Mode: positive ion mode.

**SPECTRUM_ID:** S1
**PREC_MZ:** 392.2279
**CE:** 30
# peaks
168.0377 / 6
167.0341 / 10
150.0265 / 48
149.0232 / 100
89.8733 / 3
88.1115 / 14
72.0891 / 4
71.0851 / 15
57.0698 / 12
Ion formula probably C18H34NO8+. This spectrum alone may not be enough to confirm it. (p = 0.66) The spectrum may be mixed. RT 19.0 min.
Assigned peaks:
  167.0341 C8H7O4+
  149.0232 C8H5O3+
  71.0851 C5H11+
  57.0698 C4H9+

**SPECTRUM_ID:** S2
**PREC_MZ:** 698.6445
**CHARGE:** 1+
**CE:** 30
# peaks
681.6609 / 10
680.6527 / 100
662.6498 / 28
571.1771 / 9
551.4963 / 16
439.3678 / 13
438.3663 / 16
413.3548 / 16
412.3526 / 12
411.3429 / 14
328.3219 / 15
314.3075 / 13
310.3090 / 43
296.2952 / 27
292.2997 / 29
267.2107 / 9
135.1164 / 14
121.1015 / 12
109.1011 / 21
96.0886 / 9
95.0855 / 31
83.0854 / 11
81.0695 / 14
Fragments with one fitting formula: 135.1164 C10H15+, 109.1011 C8H13+, 95.0855 C7H11+, 83.0854 C6H11+, 81.0695 C6H9+. The spectrum may be mixed. RT 19.0 min.

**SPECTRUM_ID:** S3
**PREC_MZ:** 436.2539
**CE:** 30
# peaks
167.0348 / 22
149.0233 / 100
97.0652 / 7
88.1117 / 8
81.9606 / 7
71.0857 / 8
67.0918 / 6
Fragments with one fitting formula: 88.1117 C5H14N+, 71.0857 C5H11+. The spectrum may be mixed. RT 19.0 min.

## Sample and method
Organism: Caenorhabditis elegans
Instrument: Thermo Orbitrap ID-X Tribrid
Sample: material: whole worms (day 1 adults); method: positive mode lipidomics, C18; genotype: wild type; medium: NGM plates with OP50, 51 mM NaCl; time: day 1 adult; chromatography: Reversed phase; Thermo Accucore Vanquish C18+ UHPLC (100 x 2.1mm, 1.5um)
Project: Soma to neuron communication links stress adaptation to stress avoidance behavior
